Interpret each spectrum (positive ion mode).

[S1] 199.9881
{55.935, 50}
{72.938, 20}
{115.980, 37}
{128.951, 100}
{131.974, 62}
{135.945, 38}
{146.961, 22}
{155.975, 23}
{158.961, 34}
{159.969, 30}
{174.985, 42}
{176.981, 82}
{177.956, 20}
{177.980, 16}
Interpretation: Reads as inorganic or metal-containing ion. (p = 0.80). RT = 7.1 min

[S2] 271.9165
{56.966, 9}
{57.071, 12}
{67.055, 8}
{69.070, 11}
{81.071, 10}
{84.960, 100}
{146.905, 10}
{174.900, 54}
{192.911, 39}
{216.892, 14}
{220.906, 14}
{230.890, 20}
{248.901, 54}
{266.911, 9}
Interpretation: Reads as inorganic or metal-containing ion. (p = 0.80). RT = 7.1 min

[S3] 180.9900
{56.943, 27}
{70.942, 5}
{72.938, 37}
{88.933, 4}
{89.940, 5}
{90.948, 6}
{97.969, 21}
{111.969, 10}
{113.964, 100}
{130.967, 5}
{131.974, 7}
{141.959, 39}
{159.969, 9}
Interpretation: Reads as inorganic or metal-containing ion. (p = 0.80). RT = 7.1 min

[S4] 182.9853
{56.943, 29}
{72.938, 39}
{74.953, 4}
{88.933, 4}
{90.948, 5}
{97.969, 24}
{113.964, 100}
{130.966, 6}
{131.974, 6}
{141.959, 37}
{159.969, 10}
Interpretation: Reads as inorganic or metal-containing ion. (p = 0.80). RT = 7.0 min

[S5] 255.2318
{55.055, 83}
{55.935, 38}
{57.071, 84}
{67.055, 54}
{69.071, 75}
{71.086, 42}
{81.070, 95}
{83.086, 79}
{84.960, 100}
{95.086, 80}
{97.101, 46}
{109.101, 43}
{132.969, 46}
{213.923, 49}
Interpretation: The ion is C16H31O2+. (p = 1.00). RT = 7.0 min.
Assigned peaks: 109.101 = C8H13+; 97.101 = C7H13+; 95.086 = C7H11+; 83.086 = C6H11+; 81.070 = C6H9+; 71.086 = C5H11+; 69.071 = C5H9+; 67.055 = C5H7+; 57.071 = C4H9+; 55.055 = C4H7+

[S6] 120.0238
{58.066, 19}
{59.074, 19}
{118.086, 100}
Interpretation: Unassigned. RT = 7.1 min

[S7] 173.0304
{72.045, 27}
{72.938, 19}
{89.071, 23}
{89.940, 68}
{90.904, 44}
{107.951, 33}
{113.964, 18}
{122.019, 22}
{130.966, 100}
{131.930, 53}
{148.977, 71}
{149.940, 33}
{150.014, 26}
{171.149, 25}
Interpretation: Reads as inorganic or metal-containing ion. (p = 0.80). RT = 7.1 min

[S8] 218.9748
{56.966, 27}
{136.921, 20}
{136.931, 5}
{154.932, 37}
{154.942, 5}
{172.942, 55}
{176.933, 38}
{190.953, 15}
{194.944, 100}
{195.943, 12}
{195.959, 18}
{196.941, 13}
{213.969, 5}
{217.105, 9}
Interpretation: Reads as inorganic or metal-containing ion. (p = 0.80). RT = 7.1 min

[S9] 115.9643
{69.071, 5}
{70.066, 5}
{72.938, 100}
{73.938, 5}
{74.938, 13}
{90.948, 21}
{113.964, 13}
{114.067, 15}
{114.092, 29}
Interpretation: Not annotated. RT = 7.0 min

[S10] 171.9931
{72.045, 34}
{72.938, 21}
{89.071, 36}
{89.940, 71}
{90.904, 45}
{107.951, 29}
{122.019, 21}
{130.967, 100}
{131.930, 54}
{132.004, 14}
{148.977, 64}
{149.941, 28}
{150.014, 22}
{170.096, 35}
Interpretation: Reads as inorganic or metal-containing ion. (p = 0.80). RT = 7.1 min

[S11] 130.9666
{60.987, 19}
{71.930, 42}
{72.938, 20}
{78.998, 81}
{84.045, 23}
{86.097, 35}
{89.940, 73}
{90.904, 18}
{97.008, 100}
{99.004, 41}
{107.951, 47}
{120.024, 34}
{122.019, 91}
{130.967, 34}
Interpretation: Reads as iron adduct ion (FeC2H5NO2+). A better scan would help confirm this. (p = 0.95). RT = 7.1 min

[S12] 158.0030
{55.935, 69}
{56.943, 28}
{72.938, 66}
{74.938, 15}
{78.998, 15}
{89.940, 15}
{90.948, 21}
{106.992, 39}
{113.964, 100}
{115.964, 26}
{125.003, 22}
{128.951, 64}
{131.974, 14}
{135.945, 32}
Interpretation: Reads as inorganic or metal-containing ion. (p = 0.80). RT = 7.1 min

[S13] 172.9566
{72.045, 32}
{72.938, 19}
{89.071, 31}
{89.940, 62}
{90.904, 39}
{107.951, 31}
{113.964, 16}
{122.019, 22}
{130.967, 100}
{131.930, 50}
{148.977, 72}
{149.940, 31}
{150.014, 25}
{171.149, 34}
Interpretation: Reads as inorganic or metal-containing ion. (p = 0.80). RT = 7.1 min

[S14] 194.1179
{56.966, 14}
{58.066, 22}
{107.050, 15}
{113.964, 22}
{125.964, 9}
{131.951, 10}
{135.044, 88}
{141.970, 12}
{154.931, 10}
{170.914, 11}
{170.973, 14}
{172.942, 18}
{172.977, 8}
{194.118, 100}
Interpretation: Ion C11H16NO2+, likely [M+H]+ of C11H15NO2; structure open. (p = 0.76). RT = 7.1 min.
Assigned peaks: 194.118 = precursor; 135.044 = C8H7O2+ (C3H9N lost); 107.050 = C7H7O+ (C4H9NO lost); 58.066 = C3H8N+

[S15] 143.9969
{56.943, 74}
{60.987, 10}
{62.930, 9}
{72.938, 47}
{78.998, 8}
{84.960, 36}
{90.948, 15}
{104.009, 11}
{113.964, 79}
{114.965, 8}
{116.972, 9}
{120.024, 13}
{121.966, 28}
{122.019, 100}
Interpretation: Reads as inorganic or metal-containing ion. (p = 0.80). RT = 7.1 min

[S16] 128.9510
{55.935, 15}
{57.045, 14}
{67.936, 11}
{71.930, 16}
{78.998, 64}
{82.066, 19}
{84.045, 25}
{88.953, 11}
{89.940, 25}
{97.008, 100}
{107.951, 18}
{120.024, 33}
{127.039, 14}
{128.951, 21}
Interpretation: No annotation. RT = 7.1 min

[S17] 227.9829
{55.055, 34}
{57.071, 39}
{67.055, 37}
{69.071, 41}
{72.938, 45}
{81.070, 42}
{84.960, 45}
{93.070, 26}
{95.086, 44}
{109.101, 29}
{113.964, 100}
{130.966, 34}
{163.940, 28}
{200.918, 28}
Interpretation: Reads as iron adduct ion (FeC6H8N2O4+). (p = 0.82). RT = 7.0 min

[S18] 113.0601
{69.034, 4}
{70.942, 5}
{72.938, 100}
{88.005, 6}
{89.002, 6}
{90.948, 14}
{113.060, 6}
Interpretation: Ion formula probably C6H9O2+. May be an in-source fragment. Some main peaks are unassigned, so the spectrum may be mixed. RT = 7.1 min

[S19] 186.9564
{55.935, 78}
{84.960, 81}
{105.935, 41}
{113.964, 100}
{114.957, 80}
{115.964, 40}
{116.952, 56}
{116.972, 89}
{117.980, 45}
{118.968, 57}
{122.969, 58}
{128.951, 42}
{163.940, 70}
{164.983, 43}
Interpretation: Reads as inorganic or metal-containing ion. (p = 0.80). RT = 7.1 min

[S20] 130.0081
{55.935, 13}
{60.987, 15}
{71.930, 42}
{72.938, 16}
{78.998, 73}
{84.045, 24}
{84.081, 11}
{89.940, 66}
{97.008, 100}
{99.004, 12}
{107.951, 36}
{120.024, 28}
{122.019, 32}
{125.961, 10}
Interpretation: Unknown. RT = 7.1 min

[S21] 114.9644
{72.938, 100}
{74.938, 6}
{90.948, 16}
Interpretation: Reads as inorganic or metal-containing ion. (p = 0.80). RT = 7.1 min

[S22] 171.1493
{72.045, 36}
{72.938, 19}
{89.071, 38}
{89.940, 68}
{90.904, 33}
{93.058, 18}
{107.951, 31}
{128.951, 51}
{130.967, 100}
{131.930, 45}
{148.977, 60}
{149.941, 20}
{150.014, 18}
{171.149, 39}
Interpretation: Ion formula probably C9H19N2O+. The call may need more than this one scan. Some main peaks are unassigned, so the spectrum may be mixed. RT = 7.1 min

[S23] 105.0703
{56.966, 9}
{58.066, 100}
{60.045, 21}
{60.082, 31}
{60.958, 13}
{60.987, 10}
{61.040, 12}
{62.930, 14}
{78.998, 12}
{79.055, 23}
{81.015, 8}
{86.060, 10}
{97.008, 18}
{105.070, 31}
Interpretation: The ion is C8H9+. May be an in-source fragment. RT = 7.1 min

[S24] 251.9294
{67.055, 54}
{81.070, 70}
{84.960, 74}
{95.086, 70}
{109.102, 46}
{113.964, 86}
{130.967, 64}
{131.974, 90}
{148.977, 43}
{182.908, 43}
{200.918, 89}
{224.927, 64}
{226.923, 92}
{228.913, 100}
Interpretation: Reads as inorganic or metal-containing ion. (p = 0.65). RT = 7.1 min

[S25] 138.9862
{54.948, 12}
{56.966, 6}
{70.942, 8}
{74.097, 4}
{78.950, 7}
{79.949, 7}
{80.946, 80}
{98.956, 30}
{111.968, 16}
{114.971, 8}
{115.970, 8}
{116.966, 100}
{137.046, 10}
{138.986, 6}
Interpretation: Reads as inorganic or metal-containing ion. (p = 0.80). RT = 7.1 min

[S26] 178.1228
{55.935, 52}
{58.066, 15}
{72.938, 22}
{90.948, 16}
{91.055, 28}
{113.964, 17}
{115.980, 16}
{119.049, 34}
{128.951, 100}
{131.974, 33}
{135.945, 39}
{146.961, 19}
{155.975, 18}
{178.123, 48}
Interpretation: The ion is C11H16NO+. A better scan would help confirm this. Some main peaks are unassigned, so the spectrum may be mixed. RT = 7.0 min

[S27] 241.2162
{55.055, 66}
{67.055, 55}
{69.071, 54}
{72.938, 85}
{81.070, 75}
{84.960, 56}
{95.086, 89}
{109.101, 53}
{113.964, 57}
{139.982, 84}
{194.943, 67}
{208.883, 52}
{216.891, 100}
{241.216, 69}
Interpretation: Ion formula probably C15H29O2+. Some main peaks are unassigned, so the spectrum may be mixed. RT = 7.0 min

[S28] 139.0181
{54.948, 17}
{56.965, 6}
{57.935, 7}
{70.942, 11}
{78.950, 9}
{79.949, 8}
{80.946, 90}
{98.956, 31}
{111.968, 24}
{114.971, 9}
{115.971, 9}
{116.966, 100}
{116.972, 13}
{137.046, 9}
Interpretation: Reads as inorganic or metal-containing ion. (p = 0.80). RT = 7.0 min

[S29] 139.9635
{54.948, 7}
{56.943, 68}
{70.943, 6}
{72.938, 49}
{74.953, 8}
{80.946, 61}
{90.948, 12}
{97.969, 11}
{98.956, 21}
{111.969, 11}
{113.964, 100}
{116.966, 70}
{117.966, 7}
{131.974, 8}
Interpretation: Reads as inorganic or metal-containing ion. (p = 0.80). RT = 7.1 min

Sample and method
Source: Mus musculus
Acquired on: Q Exactive
Preparation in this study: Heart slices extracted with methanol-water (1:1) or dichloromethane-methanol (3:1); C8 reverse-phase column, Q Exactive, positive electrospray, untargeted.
Latitude and longitude as deposited: 35.19 N, 97.44 W
Material: heart slices
Extract: methanol-water (1:1)
Method: C8 column, positive mode, Q Exactive
Study: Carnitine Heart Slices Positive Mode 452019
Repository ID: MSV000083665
